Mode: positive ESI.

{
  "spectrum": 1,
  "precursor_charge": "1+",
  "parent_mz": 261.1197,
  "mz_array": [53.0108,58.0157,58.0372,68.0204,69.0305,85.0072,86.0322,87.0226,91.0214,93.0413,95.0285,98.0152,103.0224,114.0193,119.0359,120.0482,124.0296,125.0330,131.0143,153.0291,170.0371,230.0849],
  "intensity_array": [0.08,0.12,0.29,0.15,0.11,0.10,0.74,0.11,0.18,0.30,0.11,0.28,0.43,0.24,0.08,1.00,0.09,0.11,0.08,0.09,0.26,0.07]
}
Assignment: Composition C14H17N2O3+; not identified further. This scan alone may not settle the call. Some main peaks are unassigned, so the spectrum may be mixed. Retention time: 1.1 min.

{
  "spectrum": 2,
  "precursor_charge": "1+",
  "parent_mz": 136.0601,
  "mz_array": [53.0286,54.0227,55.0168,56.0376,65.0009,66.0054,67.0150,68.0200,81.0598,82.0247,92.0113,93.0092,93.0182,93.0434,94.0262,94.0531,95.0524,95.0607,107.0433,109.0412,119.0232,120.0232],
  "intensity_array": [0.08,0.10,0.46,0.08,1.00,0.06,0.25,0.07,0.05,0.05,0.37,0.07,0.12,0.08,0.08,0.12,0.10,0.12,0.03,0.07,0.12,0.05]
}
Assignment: Tentative composition C5H6N5+. This scan alone may not settle the call. Retention time: 1.2 min.

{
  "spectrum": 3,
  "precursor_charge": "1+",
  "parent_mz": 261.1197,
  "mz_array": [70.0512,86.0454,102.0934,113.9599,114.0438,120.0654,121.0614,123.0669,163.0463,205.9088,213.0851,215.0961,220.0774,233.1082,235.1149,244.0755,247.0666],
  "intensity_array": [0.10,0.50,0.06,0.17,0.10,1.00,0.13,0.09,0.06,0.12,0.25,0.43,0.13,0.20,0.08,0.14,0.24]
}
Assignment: Tentative composition C14H17N2O3+. This scan alone may not settle the call. Retention time: 1.2 min.

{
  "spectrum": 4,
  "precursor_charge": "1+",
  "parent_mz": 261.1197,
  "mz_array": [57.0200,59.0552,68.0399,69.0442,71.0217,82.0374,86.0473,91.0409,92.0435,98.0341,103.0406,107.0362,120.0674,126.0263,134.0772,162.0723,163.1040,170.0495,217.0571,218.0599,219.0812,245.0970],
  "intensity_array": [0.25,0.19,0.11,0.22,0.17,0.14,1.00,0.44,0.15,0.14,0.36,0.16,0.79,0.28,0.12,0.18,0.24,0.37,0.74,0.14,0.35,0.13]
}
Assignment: Tentative composition C14H17N2O3+. This scan alone may not settle the call. Retention time: 1.2 min.

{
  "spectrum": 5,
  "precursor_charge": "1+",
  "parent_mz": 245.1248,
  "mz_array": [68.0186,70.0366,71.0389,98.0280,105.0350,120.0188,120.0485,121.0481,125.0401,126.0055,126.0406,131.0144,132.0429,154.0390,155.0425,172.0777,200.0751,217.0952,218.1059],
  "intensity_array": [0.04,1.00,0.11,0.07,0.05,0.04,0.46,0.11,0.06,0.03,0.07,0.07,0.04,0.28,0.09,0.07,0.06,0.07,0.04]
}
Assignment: Tentative composition C14H17N2O2+. This scan alone may not settle the call. Some main peaks are unassigned, so the spectrum may be mixed. Retention time: 1.2 min.

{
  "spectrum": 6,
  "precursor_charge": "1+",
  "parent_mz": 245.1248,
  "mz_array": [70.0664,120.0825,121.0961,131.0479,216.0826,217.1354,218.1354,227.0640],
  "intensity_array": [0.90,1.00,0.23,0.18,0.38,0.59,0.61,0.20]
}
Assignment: Composition C14H17N2O2+; not identified further. This scan alone may not settle the call. Retention time: 1.2 min.

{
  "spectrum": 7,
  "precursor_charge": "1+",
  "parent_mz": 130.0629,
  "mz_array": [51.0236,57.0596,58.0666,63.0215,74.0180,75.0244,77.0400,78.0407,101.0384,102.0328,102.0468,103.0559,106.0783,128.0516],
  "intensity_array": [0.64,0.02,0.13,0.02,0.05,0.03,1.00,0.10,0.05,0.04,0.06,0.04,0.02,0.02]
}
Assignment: Small ions: 58.0666 C3H8N+, 51.0236 C4H3+. Retention time: 1.2 min.

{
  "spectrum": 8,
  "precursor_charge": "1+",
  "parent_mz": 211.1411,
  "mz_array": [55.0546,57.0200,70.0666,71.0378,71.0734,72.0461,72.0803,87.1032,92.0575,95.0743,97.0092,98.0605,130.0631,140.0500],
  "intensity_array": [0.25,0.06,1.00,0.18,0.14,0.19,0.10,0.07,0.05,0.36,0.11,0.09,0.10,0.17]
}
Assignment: Composition C11H19N2O2+; not identified further. This scan alone may not settle the call. Retention time: 1.3 min.

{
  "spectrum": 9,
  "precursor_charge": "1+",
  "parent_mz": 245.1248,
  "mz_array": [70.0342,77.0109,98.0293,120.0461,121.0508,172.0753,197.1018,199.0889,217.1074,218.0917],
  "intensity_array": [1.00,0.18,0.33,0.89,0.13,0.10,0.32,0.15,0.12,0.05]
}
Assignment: Tentative composition C14H17N2O2+. This scan alone may not settle the call. Some main peaks are unassigned, so the spectrum may be mixed. Retention time: 1.3 min.

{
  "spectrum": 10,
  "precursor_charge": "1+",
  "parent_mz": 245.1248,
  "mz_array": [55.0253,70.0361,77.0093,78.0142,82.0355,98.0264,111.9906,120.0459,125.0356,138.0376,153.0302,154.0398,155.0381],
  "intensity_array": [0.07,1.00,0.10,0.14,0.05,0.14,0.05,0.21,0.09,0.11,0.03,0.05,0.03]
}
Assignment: Tentative composition C14H17N2O2+. This scan alone may not settle the call. Some main peaks are unassigned, so the spectrum may be mixed. Retention time: 1.3 min.

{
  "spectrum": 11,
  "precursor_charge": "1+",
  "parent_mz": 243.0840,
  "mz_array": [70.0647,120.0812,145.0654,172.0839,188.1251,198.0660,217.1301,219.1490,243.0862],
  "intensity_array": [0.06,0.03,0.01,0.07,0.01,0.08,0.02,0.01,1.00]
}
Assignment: Tentative composition C12H11N4O2+. This scan alone may not settle the call. Retention time: 1.3 min.

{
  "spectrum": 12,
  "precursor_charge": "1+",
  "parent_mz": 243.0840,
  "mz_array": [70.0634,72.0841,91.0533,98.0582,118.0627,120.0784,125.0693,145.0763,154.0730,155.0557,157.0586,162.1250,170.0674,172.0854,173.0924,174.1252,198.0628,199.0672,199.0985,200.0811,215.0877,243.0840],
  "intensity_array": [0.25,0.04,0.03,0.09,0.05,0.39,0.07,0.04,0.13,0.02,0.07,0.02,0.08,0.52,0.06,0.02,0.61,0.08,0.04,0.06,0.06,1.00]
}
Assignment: Neutral losses: CH3NO to 198.0628. Small ions: 70.0634 C4H8N+. Often a marker: 70.0634 (proline immonium); isomers are possible. Retention time: 1.3 min.

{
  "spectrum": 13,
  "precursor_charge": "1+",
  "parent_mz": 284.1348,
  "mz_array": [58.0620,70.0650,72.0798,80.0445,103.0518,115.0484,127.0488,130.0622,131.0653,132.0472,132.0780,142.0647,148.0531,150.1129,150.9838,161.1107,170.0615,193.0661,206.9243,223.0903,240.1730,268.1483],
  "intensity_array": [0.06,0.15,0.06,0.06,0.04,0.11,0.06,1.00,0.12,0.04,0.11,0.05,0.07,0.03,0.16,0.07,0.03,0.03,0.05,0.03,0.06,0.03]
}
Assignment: Small ions: 115.0484 C4H7N2O2+, 72.0798 C4H10N+, 70.0650 C4H8N+. Retention time: 1.3 min.

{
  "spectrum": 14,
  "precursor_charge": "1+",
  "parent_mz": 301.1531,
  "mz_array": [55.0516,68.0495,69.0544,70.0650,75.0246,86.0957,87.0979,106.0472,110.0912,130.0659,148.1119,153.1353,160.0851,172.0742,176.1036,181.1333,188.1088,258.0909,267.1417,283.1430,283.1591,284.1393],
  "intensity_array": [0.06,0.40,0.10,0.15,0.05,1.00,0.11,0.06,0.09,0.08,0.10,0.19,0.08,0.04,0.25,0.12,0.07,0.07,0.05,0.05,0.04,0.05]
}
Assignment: Tentative composition C17H21N2O3+. Confidence 0.84. Retention time: 1.4 min.
Fragment ions: 283.1430: C17H19N2O2+ (loss of H2O); 181.1333: C10H17N2O+; 148.1119: C10H14N+; 130.0659: C9H8N+; 86.0957: C5H12N+; 70.0650: C4H8N+; 68.0495: C4H6N+

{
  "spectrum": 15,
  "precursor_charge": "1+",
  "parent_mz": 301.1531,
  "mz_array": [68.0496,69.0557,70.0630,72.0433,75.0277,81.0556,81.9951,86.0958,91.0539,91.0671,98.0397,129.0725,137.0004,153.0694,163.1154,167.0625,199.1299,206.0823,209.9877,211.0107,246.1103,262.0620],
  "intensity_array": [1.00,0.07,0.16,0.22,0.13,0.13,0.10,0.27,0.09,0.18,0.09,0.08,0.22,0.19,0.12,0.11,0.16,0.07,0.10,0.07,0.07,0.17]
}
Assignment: Tentative composition C17H21N2O3+. Confidence 0.55. Retention time: 1.4 min.
Fragment ions: 246.1103: C14H16NO3+ (loss of C3H5N); 206.0823: C11H12NO3+ (loss of C6H9N); 153.0694: C12H9+; 91.0539: C7H7+; 86.0958: C5H12N+; 72.0433: C3H6NO+; 68.0496: C4H6N+

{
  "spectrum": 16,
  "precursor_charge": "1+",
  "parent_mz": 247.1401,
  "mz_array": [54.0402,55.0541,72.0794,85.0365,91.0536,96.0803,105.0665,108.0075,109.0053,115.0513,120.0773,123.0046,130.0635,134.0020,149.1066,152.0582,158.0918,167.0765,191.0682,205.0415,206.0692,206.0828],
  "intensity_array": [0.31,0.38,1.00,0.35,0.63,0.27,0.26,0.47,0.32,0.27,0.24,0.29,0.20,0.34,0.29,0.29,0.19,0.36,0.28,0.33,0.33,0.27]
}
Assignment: Small ions: 72.0794 C4H10N+, 55.0541 C4H7+. Retention time: 1.4 min.

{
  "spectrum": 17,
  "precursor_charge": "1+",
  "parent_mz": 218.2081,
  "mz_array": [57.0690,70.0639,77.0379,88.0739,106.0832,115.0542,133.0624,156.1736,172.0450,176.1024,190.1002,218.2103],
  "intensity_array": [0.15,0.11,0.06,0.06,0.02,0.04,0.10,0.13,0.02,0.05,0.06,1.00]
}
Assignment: Small ions: 156.1736 C10H22N+, 88.0739 C4H10NO+. Retention time: 1.4 min.

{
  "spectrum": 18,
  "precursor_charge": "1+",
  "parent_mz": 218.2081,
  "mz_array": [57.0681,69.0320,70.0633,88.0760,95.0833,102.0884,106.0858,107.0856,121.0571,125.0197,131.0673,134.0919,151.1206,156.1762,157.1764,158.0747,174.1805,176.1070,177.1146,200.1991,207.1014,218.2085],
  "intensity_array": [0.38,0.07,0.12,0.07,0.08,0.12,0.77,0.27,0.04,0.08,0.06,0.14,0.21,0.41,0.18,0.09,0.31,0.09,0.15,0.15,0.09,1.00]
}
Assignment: Neutral losses: H2O to 200.1991. Small ions: 57.0681 C4H9+. Retention time: 1.4 min.

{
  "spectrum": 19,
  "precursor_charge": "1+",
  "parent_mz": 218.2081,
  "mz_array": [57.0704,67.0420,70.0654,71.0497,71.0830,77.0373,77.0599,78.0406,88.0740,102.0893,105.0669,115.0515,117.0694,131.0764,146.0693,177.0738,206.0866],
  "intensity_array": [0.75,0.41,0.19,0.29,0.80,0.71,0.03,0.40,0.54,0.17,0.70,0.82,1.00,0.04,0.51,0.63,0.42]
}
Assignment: Small ions: 88.0740 C4H10NO+. Retention time: 1.4 min.

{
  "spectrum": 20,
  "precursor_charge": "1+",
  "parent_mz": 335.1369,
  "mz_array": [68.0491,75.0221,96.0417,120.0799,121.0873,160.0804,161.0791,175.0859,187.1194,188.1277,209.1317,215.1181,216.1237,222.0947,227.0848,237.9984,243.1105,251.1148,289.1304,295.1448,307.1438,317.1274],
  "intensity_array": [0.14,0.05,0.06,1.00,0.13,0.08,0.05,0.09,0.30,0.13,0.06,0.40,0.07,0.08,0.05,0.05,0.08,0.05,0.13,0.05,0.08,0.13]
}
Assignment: Tentative composition C20H19N2O3+. Confidence 0.66. Retention time: 1.4 min.
Fragment ions: 317.1274: C20H17N2O2+ (loss of H2O); 307.1438: C19H19N2O2+ (loss of CO); 289.1304: C19H17N2O+ (loss of CH2O2); 251.1148: C16H15N2O+ (loss of C4H4O2); 243.1105: C14H15N2O2+ (loss of C6H4O); 227.0848: C18H11+; 215.1181: C13H15N2O+; 209.1317: C16H17+; 175.0859: C10H11N2O+; 120.0799: C8H10N+; 68.0491: C4H6N+

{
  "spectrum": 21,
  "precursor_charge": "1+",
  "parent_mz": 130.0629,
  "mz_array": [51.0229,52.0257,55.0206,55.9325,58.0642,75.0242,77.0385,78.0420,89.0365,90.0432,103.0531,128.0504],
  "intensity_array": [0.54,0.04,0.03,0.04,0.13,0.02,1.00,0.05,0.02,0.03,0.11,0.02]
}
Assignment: Neutral losses: HCN to 103.0531. Small ions: 77.0385 C6H5+, 51.0229 C4H3+. Retention time: 1.4 min.

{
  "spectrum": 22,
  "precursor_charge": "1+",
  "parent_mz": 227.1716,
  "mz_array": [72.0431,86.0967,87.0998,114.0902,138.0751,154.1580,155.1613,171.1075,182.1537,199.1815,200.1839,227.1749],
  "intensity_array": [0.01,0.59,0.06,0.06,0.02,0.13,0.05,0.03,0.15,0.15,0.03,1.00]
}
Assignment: Tentatively Cyclo(L-leucyl-leucyl), CC(C)CC1NC(=O)C(CC(C)C)NC1=O or a related isomer (C12H22N2O2, [M+H]+). Likely class: Carboxylic acids and derivatives. Confidence 0.51. Retention time: 1.4 min.
Candidates for C12H22N2O2 [M+H]+, with the chance of each: Cyclo(L-leucyl-leucyl), CC(C)CC1NC(=O)C(CC(C)C)NC1=O: 51%; Cyclo-(Leu-Ile), CCC(C)C1N=C(O)C(CC(C)C)N=C1O: 4%; other: 45%
Fragment ions: 227.1749: C12H23N2O2+ precursor; 199.1815: C11H23N2O+ (loss of CO); 182.1537: C11H20NO+ (loss of CH3NO); 154.1580: C10H20N+ (loss of C2H3NO2); 114.0902: C6H12NO+; 86.0967: C5H12N+

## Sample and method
Sample origin: Antarctic bacteria
Instrument: Agilent QTOF
Treatment: sodium nitroprusside (SNP)
Study: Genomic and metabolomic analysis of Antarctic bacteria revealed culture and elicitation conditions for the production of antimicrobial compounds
Keywords: Metabolome, Antarctic, Bacteria
Accession: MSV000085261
